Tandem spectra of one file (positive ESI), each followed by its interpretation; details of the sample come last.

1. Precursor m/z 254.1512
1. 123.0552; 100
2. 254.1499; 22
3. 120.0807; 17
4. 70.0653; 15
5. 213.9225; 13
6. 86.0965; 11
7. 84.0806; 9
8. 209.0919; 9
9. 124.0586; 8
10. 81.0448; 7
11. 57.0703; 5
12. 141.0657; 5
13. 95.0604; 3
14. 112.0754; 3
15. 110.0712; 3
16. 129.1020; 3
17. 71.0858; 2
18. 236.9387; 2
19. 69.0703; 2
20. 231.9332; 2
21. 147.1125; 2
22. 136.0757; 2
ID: Low-mass fragments fit 141.0657 C6H9N2O2+, 120.0807 C8H10N+, 86.0965 C5H12N+, 84.0806 C5H10N+, 81.0448 C4H5N2+, 70.0653 C4H8N+, 57.0703 C4H9+. Commonly read as 120.0807 (phenylalanine immonium), though other structures fit. Formula: undetermined. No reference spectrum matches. tR 1.4 min.

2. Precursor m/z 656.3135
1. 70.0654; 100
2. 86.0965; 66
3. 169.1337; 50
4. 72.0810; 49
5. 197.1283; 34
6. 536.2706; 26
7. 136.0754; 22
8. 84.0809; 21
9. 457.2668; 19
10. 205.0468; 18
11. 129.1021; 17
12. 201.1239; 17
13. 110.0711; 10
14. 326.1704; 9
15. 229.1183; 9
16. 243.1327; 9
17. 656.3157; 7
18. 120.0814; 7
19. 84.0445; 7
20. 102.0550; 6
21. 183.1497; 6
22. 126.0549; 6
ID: Low-mass fragments fit 120.0814 C8H10N+, 102.0550 C4H8NO2+, 86.0965 C5H12N+, 84.0809 C5H10N+, 84.0445 C4H6NO+, 72.0810 C4H10N+, 70.0654 C4H8N+. Commonly read as 86.0965 (leucine or isoleucine immonium), 84.0809 (lysine or pipecolate immonium), 70.0654 (proline immonium), though other structures fit. Formula: undetermined. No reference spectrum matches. tR 2.3 min.

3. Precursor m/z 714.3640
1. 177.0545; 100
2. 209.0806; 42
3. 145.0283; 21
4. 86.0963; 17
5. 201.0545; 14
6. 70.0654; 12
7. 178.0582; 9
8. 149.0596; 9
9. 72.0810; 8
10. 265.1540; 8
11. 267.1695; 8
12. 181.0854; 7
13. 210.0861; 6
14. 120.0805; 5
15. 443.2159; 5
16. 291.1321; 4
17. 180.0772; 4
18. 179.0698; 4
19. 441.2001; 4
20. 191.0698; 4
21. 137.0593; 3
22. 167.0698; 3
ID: Low-mass fragments fit 120.0805 C8H10N+, 86.0963 C5H12N+, 72.0810 C4H10N+, 70.0654 C4H8N+. Commonly read as 86.0963 (leucine or isoleucine immonium), though other structures fit. Formula: undetermined. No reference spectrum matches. tR 3.0 min.

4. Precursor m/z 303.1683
1. 86.0965; 100 "C5H12N+"
2. 72.0810; 52 "C4H10N+"
3. 303.1675; 45 "C15H24N2NaO3+ precursor"
4. 70.0654; 24 "C4H8N+"
5. 84.0807; 19 "C5H10N+"
6. 239.0226; 17
7. 244.9923; 17
8. 205.1184; 14 "C11H18NaO2+"
9. 199.1806; 14 "C11H23N2O+"
10. 129.1021; 13 "C6H13N2O+"
11. 159.1139; 11
12. 120.0808; 8 "C8H10N+"
13. 60.0448; 7 "C2H6NO+"
14. 187.1071; 7 "C8H15N2O3+"
15. 116.0705; 7 "C5H10NO2+"
16. 257.0339; 6
17. 189.1234; 6 "C8H17N2O3+"
18. 110.0712; 6
19. 84.0444; 5 "C4H6NO+"
20. 183.1130; 4 "C9H15N2O2+"
21. 56.0501; 4
22. 87.1001; 3
ID: Likely formula C15H24N2O3 ([M+Na]+, ion C15H24N2NaO3+). This ion alone may not settle the call. (p = 0.83). tR 1.3 min.

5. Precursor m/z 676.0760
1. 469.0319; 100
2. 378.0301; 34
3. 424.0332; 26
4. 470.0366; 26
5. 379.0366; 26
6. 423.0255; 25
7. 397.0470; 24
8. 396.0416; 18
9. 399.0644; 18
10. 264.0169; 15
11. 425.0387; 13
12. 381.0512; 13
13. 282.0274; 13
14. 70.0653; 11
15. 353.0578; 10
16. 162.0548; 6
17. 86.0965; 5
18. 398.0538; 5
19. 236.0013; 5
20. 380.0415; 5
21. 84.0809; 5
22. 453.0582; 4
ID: Low-mass fragments fit 86.0965 C5H12N+, 70.0653 C4H8N+. Formula: undetermined. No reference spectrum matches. tR 1.6 min.

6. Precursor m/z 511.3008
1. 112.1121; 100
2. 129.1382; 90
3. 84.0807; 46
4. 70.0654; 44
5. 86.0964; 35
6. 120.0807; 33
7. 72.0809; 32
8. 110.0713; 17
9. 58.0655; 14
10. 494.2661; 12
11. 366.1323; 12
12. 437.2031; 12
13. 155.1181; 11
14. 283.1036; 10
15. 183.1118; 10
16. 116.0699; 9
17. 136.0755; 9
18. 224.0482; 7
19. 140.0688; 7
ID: Low-mass fragments fit 155.1181 C8H15N2O+, 129.1382 C7H17N2+, 120.0807 C8H10N+, 116.0699 C5H10NO2+, 112.1121 C7H14N+, 86.0964 C5H12N+, 84.0807 C5H10N+, 72.0809 C4H10N+, 70.0654 C4H8N+, 58.0655 C3H8N+. Commonly read as 120.0807 (phenylalanine immonium), 86.0964 (leucine or isoleucine immonium), 84.0807 (lysine or pipecolate immonium), though other structures fit. Formula candidates: C26H43N2O8+ (score 0.27, explains 89%). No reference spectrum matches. tR 1.5 min.

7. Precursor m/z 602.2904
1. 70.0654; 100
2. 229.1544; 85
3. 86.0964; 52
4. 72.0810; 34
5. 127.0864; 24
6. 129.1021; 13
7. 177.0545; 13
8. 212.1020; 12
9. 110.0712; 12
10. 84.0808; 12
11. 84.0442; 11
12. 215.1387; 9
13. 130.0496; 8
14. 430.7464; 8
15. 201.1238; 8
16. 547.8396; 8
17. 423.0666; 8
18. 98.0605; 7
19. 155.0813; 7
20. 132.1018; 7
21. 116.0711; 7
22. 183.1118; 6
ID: Low-mass fragments fit 130.0496 C5H8NO3+, 116.0711 C5H10NO2+, 98.0605 C5H8NO+, 86.0964 C5H12N+, 84.0808 C5H10N+, 84.0442 C4H6NO+, 72.0810 C4H10N+, 70.0654 C4H8N+. Commonly read as 86.0964 (leucine or isoleucine immonium), 70.0654 (proline immonium), though other structures fit. Formula: undetermined. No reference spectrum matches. tR 1.8 min.

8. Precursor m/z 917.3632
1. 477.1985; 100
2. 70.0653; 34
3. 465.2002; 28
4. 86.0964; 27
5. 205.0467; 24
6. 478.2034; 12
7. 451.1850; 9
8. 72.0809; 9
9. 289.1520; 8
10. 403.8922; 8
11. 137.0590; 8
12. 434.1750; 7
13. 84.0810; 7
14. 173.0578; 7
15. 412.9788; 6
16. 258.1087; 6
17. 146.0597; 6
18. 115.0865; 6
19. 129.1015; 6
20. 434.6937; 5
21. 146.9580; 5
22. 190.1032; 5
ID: Low-mass fragments fit 115.0865 C5H11N2O+, 86.0964 C5H12N+, 84.0810 C5H10N+, 72.0809 C4H10N+, 70.0653 C4H8N+. Commonly read as 86.0964 (leucine or isoleucine immonium), 70.0653 (proline immonium), though other structures fit. Formula: undetermined. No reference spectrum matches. tR 3.1 min.

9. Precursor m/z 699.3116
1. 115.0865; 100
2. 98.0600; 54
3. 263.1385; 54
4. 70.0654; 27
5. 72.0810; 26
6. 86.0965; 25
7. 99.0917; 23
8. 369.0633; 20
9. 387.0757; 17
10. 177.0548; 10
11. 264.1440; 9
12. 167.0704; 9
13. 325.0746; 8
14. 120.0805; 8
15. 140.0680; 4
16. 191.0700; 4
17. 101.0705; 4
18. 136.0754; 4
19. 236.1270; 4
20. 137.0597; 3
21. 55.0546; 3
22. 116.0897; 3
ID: Low-mass fragments fit 120.0805 C8H10N+, 115.0865 C5H11N2O+, 99.0917 C5H11N2+, 86.0965 C5H12N+, 72.0810 C4H10N+, 70.0654 C4H8N+. Commonly read as 86.0965 (leucine or isoleucine immonium), 70.0654 (proline immonium), though other structures fit. Formula: undetermined. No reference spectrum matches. tR 2.9 min.

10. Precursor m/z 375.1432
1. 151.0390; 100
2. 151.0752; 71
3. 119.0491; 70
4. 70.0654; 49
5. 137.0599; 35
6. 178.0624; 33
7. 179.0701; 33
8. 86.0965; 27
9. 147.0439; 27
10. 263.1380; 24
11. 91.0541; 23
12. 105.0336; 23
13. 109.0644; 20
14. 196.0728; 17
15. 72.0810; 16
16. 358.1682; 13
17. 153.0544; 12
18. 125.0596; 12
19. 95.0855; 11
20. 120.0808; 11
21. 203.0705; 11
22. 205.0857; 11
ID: Low-mass fragments fit 120.0808 C8H10N+, 95.0855 C7H11+, 91.0541 C7H7+, 86.0965 C5H12N+, 72.0810 C4H10N+, 70.0654 C4H8N+. Commonly read as 91.0541 (benzyl or tropylium), 86.0965 (leucine or isoleucine immonium), 70.0654 (proline immonium), though other structures fit. Formula: undetermined. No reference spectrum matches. tR 2.9 min.

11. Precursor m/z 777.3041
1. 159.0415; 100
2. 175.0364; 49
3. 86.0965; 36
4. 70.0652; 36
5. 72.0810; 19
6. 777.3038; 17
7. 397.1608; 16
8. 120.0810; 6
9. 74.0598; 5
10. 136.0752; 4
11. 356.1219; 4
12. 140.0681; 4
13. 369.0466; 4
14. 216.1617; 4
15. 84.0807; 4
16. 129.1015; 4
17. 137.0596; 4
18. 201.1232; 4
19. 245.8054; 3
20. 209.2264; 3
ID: Low-mass fragments fit 120.0810 C8H10N+, 86.0965 C5H12N+, 72.0810 C4H10N+, 70.0652 C4H8N+. Commonly read as 86.0965 (leucine or isoleucine immonium), 70.0652 (proline immonium), though other structures fit. Formula: undetermined. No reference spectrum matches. tR 3.0 min.

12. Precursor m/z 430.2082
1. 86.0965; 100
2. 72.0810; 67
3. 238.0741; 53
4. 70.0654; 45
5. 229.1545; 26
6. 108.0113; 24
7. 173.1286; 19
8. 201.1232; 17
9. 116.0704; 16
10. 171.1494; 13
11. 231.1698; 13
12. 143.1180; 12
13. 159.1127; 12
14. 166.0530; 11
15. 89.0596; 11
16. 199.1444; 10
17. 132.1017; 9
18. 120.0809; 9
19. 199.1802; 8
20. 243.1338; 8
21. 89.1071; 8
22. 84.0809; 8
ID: Low-mass fragments fit 120.0809 C8H10N+, 116.0704 C5H10NO2+, 89.1071 C4H13N2+, 89.0596 C4H9O2+, 86.0965 C5H12N+, 84.0809 C5H10N+, 72.0810 C4H10N+, 70.0654 C4H8N+. Commonly read as 86.0965 (leucine or isoleucine immonium), 70.0654 (proline immonium), though other structures fit. Formula candidates: C21H28N5O5+ (score 0.21, explains 95%). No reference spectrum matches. tR 2.4 min.

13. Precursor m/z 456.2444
1. 70.0654; 100 "C4H8N+"
2. 86.0965; 71 "C5H12N+"
3. 72.0811; 61 "C4H10N+"
4. 294.2169; 47 "C16H28N3O2+"
5. 229.1545; 43 "C11H21N2O3+"
6. 206.1176; 41 "C12H16NO2+"
7. 456.2481; 20 "C25H34N3O5+ precursor"
8. 277.1911; 19 "C16H25N2O2+"
9. 84.0808; 17 "C5H10N+"
10. 169.1334; 17 "C9H17N2O+"
11. 136.0758; 17 "C8H10NO+"
12. 116.0705; 15 "C5H10NO2+"
13. 120.0806; 15 "C8H10N+"
14. 215.1396; 14 "C10H19N2O3+"
15. 159.0913; 14 "C10H11N2+"
16. 129.1021; 13 "C6H13N2O+"
17. 220.0965; 12 "C12H14NO3+"
18. 197.1281; 12 "C10H17N2O2+"
19. 110.0711; 11 "C5H8N3+"
20. 243.1333; 11 "C11H19N2O4+"
21. 173.1033; 11
22. 84.0444; 11 "C4H6NO+"
ID: Likely formula C25H33N3O5 ([M+H]+, ion C25H34N3O5+). (p = 0.81). tR 2.2 min.
Possible structures for C25H33N3O5 [M+H]+ (probability): O=C(C=Cc1ccc(O)c(O)c1)NCCCNCCCCNC(=O)CCc1ccc(O)cc1 (in silico): 0.06; NCCCCN(CCCNC(=O)CCc1ccc(O)cc1)C(=O)C=Cc1ccc(O)c(O)c1 (in silico): 0.04; none of these: 0.90

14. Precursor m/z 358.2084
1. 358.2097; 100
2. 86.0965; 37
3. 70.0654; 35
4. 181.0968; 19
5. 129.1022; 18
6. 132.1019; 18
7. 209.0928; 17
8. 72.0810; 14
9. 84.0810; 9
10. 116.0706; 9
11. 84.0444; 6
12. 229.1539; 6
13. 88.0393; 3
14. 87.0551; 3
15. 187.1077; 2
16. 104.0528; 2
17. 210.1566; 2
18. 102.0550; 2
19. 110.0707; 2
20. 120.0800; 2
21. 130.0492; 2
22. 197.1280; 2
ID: Low-mass fragments fit 116.0706 C5H10NO2+, 110.0707 C5H8N3+, 102.0550 C4H8NO2+, 88.0393 C3H6NO2+, 87.0551 C3H7N2O+, 86.0965 C5H12N+, 84.0810 C5H10N+, 84.0444 C4H6NO+, 72.0810 C4H10N+, 70.0654 C4H8N+. Commonly read as 86.0965 (leucine or isoleucine immonium), 84.0810 (lysine or pipecolate immonium), 84.0444 (glutamate or glutamine fragment), though other structures fit. Formula candidates: C15H28N5O5+ (score 0.13, explains 97%). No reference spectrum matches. tR 1.4 min.

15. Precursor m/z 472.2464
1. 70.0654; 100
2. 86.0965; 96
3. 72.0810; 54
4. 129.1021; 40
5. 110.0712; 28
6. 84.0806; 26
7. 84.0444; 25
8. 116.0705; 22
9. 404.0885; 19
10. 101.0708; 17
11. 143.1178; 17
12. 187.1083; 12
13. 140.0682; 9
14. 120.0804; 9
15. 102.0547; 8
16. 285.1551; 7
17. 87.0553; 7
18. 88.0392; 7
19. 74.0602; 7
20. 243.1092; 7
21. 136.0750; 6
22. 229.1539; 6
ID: Low-mass fragments fit 120.0804 C8H10N+, 116.0705 C5H10NO2+, 102.0547 C4H8NO2+, 101.0708 C4H9N2O+, 88.0392 C3H6NO2+, 87.0553 C3H7N2O+, 86.0965 C5H12N+, 84.0806 C5H10N+, 84.0444 C4H6NO+, 74.0602 C3H8NO+, 72.0810 C4H10N+, 70.0654 C4H8N+. Commonly read as 86.0965 (leucine or isoleucine immonium), 84.0806 (lysine or pipecolate immonium), 84.0444 (glutamate or glutamine fragment), though other structures fit. Formula: undetermined. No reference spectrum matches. tR 1.8 min.

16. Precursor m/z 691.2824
1. 691.2818; 100 "C35H44N2NaO11+ precursor"
2. 86.0965; 41 "C5H12N+"
3. 70.0654; 37 "C4H8N+"
4. 173.1278; 21 "C8H17N2O2+"
5. 72.0811; 18 "C4H10N+"
6. 120.0806; 15 "C8H10N+"
7. 465.1977; 15 "C24H30N2NaO6+"
8. 463.1826; 14 "C24H28N2NaO6+"
9. 147.0762; 14 "C5H11N2O3+"
10. 159.0912; 13 "C10H11N2+"
11. 130.0497; 12 "C5H8NO3+"
12. 116.0704; 11 "C5H10NO2+"
13. 477.1937; 7 "C28H29O7+"
14. 201.1227; 5 "C9H17N2O3+"
15. 242.0780; 5 "C12H13NNaO3+"
16. 136.0759; 5 "C8H10NO+"
17. 263.1384; 5 "C14H19N2O3+"
18. 357.1404; 5
19. 130.0648; 4 "C9H8N+"
20. 151.0843; 4 "C6H12N2NaO+"
21. 129.1021; 4 "C6H13N2O+"
22. 84.0446; 4 "C4H6NO+"
ID: Ion formula probably C35H44N2NaO11+. This ion alone may not settle the call. (p = 0.75). tR 3.0 min.

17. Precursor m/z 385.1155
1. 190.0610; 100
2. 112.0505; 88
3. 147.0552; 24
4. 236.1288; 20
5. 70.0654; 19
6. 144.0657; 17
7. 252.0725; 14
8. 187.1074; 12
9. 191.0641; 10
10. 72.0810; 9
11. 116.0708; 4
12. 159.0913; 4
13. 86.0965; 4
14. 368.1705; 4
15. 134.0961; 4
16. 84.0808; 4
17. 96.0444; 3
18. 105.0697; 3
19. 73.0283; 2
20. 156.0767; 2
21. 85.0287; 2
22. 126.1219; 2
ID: Low-mass fragments fit 144.0657 C6H10NO3+, 72.0810 C4H10N+, 70.0654 C4H8N+. Commonly read as 70.0654 (proline immonium), though other structures fit. Formula: undetermined. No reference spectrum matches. tR 0.8 min.

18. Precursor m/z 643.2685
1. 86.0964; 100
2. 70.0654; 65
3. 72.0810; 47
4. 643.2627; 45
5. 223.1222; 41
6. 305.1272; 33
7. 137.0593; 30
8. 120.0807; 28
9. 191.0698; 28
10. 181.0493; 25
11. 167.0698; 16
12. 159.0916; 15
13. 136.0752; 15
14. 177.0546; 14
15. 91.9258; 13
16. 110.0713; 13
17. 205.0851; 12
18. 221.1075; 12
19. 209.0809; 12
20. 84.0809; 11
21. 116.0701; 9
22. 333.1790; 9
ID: Low-mass fragments fit 159.0916 C10H11N2+, 120.0807 C8H10N+, 116.0701 C5H10NO2+, 86.0964 C5H12N+, 84.0809 C5H10N+, 72.0810 C4H10N+, 70.0654 C4H8N+. Commonly read as 159.0916 (tryptophan immonium), 120.0807 (phenylalanine immonium), 86.0964 (leucine or isoleucine immonium), though other structures fit. Formula: undetermined. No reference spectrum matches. tR 3.0 min.

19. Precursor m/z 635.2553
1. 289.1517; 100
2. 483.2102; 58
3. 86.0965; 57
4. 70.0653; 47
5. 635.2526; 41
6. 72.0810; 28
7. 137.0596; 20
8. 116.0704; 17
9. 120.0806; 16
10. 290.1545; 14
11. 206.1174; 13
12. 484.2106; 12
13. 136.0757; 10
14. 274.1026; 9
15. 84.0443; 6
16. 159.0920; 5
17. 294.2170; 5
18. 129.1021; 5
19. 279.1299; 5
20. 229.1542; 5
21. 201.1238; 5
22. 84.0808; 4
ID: Low-mass fragments fit 120.0806 C8H10N+, 116.0704 C5H10NO2+, 86.0965 C5H12N+, 84.0443 C4H6NO+, 72.0810 C4H10N+, 70.0653 C4H8N+. Commonly read as 120.0806 (phenylalanine immonium), 86.0965 (leucine or isoleucine immonium), 70.0653 (proline immonium), though other structures fit. Formula: undetermined. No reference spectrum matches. tR 2.7 min.

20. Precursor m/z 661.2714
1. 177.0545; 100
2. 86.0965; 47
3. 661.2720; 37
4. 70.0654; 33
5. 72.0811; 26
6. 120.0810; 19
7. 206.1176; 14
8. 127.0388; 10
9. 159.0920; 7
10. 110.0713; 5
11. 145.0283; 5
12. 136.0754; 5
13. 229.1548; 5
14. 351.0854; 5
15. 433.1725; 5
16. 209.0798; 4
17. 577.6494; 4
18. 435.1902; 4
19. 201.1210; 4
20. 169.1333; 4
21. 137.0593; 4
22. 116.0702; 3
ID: Low-mass fragments fit 120.0810 C8H10N+, 86.0965 C5H12N+, 72.0811 C4H10N+, 70.0654 C4H8N+. Commonly read as 120.0810 (phenylalanine immonium), 86.0965 (leucine or isoleucine immonium), 70.0654 (proline immonium), though other structures fit. Formula: undetermined. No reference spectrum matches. tR 2.9 min.

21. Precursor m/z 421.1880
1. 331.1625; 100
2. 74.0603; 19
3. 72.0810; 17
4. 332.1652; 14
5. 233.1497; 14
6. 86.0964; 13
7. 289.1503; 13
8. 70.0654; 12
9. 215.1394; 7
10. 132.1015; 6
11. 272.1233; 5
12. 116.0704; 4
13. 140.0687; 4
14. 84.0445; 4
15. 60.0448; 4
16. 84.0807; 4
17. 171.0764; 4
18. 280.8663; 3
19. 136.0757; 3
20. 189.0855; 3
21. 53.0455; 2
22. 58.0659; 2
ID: Low-mass fragments fit 86.0964 C5H12N+, 74.0603 C3H8NO+, 72.0810 C4H10N+, 70.0654 C4H8N+. Formula: undetermined. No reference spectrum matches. tR 1.2 min.

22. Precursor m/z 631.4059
1. 72.0811; 100 "C4H10N+"
2. 86.0965; 73 "C5H12N+"
3. 185.1647; 47 "C10H21N2O+"
4. 213.1597; 33 "C11H21N2O2+"
5. 270.1445; 28 "C12H20N3O4+"
6. 70.0654; 24 "C4H8N+"
7. 171.0763; 16 "C7H11N2O3+"
8. 187.1076; 15 "C8H15N2O3+"
9. 383.2292; 15
10. 159.1123; 13 "C7H15N2O2+"
11. 136.0755; 11 "C8H10NO+"
12. 189.0868; 11 "C7H13N2O4+"
13. 231.1703; 9 "C11H23N2O3+"
14. 365.2162; 9
15. 201.1234; 8 "C9H17N2O3+"
16. 84.0809; 7 "C5H10N+"
17. 482.2943; 7
18. 84.0444; 7 "C4H6NO+"
19. 401.2374; 7
20. 74.0603; 7 "C3H8NO+"
21. 314.2068; 7 "C15H28N3O4+"
22. 120.0805; 4 "C8H10N+"
ID: [M+H]+ of C29H54N6O9; a weak lead is CC(C)CC(N)C(=O)NC(C(=O)NC(C(=O)NC(C(=O)NC(CO)C(=O)NC(CC(C)C)C(=O)O)C(C)C)C(C)O)C(C)C or something close to it. (p = 0.51). tR 2.6 min.

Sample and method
Species: Mus musculus
Mass spectrometer: Q Exactive
Material: feces
Strain: C57BL/6N
Method: C18 UHPLC, Q Exactive, positive mode
Dataset: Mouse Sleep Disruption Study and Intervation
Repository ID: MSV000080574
